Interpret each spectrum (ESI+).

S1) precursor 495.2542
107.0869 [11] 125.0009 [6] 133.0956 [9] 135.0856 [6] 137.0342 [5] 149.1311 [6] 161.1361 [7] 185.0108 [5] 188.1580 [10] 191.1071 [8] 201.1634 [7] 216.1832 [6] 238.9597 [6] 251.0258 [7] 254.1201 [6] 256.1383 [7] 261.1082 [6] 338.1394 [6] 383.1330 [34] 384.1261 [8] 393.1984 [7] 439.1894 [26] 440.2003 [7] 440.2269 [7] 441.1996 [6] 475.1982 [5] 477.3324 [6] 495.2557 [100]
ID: Ion formula probably C24H40NaO9+. This ion alone may not settle the call. RT 502 s.

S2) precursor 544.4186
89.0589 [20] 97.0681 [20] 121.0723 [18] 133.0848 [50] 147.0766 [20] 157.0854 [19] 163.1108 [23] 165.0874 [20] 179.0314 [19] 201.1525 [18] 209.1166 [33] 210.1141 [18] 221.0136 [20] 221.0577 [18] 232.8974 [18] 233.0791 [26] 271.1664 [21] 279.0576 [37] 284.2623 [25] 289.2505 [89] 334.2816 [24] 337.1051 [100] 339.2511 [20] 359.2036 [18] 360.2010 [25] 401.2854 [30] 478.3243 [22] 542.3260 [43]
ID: Ion formula probably C30H58NO7+. Much of the strong signal is not assigned to this ion. RT 502 s.

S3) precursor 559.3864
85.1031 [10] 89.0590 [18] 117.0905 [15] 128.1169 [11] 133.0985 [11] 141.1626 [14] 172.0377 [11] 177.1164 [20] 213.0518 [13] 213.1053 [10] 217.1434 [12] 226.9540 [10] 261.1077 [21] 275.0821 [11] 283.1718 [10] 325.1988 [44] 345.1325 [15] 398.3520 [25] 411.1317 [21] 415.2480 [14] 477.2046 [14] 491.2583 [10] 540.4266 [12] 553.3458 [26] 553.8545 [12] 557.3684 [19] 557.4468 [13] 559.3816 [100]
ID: Fragments with one fitting formula: 141.1626 C10H21+, 89.0590 C4H9O2+. Possible markers: 89.0590 (polyethylene glycol unit). Formula: undetermined. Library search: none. RT 503 s.

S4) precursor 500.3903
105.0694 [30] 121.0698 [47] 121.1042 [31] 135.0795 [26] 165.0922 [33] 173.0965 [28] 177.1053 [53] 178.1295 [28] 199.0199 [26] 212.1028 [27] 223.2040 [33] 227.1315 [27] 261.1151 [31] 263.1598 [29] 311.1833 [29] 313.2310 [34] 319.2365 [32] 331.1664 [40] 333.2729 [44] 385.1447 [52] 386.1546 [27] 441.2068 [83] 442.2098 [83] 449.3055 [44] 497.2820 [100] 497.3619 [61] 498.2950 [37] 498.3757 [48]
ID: Ion formula probably C28H54NO6+. This scan alone may not settle the call. RT 504 s.

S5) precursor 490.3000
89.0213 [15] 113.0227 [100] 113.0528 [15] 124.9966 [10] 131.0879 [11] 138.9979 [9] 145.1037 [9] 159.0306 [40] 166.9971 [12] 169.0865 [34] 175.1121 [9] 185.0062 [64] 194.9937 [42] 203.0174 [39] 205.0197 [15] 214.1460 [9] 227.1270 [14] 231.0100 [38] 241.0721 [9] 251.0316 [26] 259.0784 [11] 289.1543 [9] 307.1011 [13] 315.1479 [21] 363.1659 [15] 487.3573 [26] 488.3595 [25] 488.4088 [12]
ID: Composition C24H44NO9+; not identified further. This scan alone may not settle the call. RT 504 s.

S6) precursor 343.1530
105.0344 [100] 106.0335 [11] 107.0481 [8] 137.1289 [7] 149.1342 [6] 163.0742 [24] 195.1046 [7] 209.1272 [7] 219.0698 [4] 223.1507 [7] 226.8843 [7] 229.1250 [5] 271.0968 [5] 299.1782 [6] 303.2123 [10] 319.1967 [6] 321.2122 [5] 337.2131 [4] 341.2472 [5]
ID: [M+H]+ of C20H22O5; best candidate, uncertain: Di(propylene glycol) dibenzoate, CC(COCC(C)OC(=O)c1ccccc1)OC(=O)c1ccccc1. RT 511 s.

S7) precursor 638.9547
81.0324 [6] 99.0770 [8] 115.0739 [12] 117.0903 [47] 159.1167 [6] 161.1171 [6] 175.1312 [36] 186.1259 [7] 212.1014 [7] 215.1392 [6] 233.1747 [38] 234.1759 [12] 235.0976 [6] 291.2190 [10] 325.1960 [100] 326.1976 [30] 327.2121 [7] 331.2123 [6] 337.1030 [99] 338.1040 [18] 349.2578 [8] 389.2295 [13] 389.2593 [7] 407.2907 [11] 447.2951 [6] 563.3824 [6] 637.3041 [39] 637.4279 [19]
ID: Fragments with one fitting formula: 161.1171 C8H17O3+, 159.1167 C12H15+. Formula: undetermined. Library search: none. RT 511 s.

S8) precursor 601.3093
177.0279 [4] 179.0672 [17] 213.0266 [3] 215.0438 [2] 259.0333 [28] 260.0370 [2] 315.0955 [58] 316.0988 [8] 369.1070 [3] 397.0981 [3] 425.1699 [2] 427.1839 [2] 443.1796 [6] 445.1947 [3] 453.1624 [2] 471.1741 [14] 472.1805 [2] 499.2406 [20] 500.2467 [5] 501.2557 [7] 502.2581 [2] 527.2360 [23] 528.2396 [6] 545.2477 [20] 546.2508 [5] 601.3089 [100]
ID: Ion C28H51NaO10P+, likely [M+Na]+ of C28H51O10P; structure open. RT 512 s.
Peak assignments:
- 601.3089 = C28H51NaO10P+ precursor
- 545.2477 = C24H43NaO10P+ (C4H8 lost)
- 527.2360 = C24H41NaO9P+ (C4H10O lost)
- 501.2557 = C23H43NaO8P+
- 499.2406 = C23H41NaO8P+
- 471.1741 = C20H33NaO9P+
- 445.1947 = C19H35NaO8P+
- 443.1796 = C19H33NaO8P+
- 369.1070 = C15H23NaO7P+
- 315.0955 = C12H21NaO6P+
- 259.0333 = C8H13NaO6P+
- 179.0672 = C8H12NaO3+
- 177.0279 = C4H11NaO4P+

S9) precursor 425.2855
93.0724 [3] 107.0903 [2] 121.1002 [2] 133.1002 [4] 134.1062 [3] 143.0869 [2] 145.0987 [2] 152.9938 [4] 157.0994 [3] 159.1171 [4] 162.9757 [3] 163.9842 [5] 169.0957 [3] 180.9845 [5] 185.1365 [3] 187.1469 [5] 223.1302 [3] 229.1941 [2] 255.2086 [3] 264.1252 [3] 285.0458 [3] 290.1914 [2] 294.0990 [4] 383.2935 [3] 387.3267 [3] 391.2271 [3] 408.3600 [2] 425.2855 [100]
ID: Ion formula probably C22H42NaO6+. This scan alone may not settle the call. RT 512 s.

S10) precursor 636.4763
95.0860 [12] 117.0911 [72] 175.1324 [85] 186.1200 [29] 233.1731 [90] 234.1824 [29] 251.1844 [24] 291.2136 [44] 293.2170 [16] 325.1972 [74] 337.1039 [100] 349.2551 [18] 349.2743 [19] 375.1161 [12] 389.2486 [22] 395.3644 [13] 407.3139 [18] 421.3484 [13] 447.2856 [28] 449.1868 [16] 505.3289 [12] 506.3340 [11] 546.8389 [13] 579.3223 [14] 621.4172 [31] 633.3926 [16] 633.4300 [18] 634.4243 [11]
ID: Fragments with one fitting formula: 117.0911 C6H13O2+, 95.0860 C7H11+. Formula: undetermined. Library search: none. RT 512 s.

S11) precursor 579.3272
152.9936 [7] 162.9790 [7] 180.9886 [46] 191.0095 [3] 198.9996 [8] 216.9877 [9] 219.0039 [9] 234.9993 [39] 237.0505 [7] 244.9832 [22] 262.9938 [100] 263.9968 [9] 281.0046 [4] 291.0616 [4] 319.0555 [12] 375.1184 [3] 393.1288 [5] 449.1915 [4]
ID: Ion formula probably C28H52O10P+. RT 513 s.
Peak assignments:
- 449.1915 = C20H34O9P+
- 393.1288 = C16H26O9P+
- 262.9938 = C8H8O8P+
- 244.9832 = C8H6O7P+
- 237.0505 = C8H14O6P+
- 234.9993 = C7H8O7P+
- 219.0039 = C7H8O6P+
- 198.9996 = C4H8O7P+
- 180.9886 = C4H6O6P+
- 162.9790 = C4H4O5P+
- 152.9936 = C3H6O5P+

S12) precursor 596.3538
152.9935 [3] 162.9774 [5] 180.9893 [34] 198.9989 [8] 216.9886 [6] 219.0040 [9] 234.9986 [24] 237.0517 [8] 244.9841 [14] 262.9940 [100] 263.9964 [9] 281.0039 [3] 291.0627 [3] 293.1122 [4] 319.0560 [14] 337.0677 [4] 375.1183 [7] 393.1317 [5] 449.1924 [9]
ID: Ion formula probably C28H55NO10P+. RT 513 s.
Peak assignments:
- 319.0560 = C12H16O8P+
- 262.9940 = C8H8O8P+
- 244.9841 = C8H6O7P+
- 237.0517 = C8H14O6P+
- 234.9986 = C7H8O7P+
- 219.0040 = C7H8O6P+
- 216.9886 = C7H6O6P+
- 198.9989 = C4H8O7P+
- 180.9893 = C4H6O6P+

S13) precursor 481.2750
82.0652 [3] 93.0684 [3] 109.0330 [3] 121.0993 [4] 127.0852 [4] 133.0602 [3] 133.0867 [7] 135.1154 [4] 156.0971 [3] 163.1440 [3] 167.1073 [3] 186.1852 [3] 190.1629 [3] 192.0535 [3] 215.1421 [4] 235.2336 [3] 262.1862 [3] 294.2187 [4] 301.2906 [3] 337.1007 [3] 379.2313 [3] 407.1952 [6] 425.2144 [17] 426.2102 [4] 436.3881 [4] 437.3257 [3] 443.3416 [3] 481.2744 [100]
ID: Composition C24H42NaO8+; not identified further. This ion alone may not settle the call. RT 515 s.

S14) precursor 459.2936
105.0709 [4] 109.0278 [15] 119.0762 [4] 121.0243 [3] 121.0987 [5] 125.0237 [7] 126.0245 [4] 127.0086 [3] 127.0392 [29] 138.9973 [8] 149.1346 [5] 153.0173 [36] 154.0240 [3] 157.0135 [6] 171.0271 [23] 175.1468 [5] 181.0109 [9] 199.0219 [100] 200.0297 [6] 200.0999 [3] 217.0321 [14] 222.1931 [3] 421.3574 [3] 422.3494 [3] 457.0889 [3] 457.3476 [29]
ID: Ion formula probably C24H43O8+. This scan alone may not settle the call. RT 515 s.

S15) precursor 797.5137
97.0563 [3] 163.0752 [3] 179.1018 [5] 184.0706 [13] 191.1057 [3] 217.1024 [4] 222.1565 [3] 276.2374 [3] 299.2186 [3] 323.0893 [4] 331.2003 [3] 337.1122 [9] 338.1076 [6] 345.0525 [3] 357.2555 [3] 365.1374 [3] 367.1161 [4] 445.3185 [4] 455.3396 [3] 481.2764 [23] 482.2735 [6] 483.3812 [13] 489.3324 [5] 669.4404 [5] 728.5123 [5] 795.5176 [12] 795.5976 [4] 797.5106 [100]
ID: Formula: undetermined. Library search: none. RT 520 s.

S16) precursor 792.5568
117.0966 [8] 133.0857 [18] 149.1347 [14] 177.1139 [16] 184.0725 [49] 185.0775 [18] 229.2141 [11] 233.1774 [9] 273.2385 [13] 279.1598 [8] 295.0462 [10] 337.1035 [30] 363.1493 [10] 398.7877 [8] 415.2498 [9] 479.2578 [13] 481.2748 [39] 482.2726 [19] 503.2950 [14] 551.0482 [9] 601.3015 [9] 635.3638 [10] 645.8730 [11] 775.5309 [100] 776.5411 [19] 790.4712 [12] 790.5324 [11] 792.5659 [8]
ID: Losses from the precursor: NH3 to 775.5309. Fragments with one fitting formula: 133.0857 C6H13O3+. Possible markers: 133.0857 (polyethylene glycol unit). Formula: undetermined. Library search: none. RT 521 s.

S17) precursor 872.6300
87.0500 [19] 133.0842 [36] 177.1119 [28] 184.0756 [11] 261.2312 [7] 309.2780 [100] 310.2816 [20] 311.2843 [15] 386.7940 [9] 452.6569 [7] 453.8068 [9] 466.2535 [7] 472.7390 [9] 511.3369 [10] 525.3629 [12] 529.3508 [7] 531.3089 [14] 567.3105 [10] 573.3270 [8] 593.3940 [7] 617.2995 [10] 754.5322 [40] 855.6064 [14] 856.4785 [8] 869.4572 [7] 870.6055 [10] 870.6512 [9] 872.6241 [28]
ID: Ion formula probably C44H90NO15+. This scan alone may not settle the call. RT 522 s.
Peak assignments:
- 872.6241 = C44H90NO15+ precursor
- 754.5322 = C38H76NO13+
- 525.3629 = C26H53O10+
- 309.2780 = C20H37O2+
- 184.0756 = C12H10NO+
- 177.1119 = C8H17O4+

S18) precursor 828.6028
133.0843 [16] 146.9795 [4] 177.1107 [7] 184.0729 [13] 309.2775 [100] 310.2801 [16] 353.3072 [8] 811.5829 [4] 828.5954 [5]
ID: [M+NH4]+ of C42H82O14; a weak lead is CCCCCCCCC=CCCCCCCCC(=O)OCCOCCOCCOCCOCCOCCOCCOCCOCCOCCOCCOCCO or something close to it. RT 523 s.
Chance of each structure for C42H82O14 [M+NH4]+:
- CCCCCCCCC=CCCCCCCCC(=O)OCCOCCOCCOCCOCCOCCOCCOCCOCCOCCOCCOCCO: 54%
- CCCCCCCCC=CCCCCCCCC(=O)C(O)COCCOCCOCCOCCOCCOCCOCCOCCOCCOCCOCCO: 5%
- other: 41%
Peak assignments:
- 828.5954 = C42H86NO14+ precursor
- 309.2775 = C20H37O2+
- 184.0729 = C9H12O4+•
- 177.1107 = C8H17O4+

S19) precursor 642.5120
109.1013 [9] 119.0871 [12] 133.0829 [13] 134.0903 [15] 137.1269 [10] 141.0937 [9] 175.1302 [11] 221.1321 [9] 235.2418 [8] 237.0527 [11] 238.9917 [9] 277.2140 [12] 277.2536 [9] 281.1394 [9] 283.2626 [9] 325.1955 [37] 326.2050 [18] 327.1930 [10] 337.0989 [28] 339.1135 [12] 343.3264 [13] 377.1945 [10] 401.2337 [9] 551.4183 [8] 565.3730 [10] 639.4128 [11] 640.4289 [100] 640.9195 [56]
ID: Composition C33H72NO10+; not identified further. This scan alone may not settle the call. RT 523 s.

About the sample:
Sample origin: Homo sapiens
Acquired on: maXis
Study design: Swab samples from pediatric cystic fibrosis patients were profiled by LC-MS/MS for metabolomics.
Method: maXis LC-MS/MS
Clinical group: pediatric cystic fibrosis
Study: Pediatric CF samples
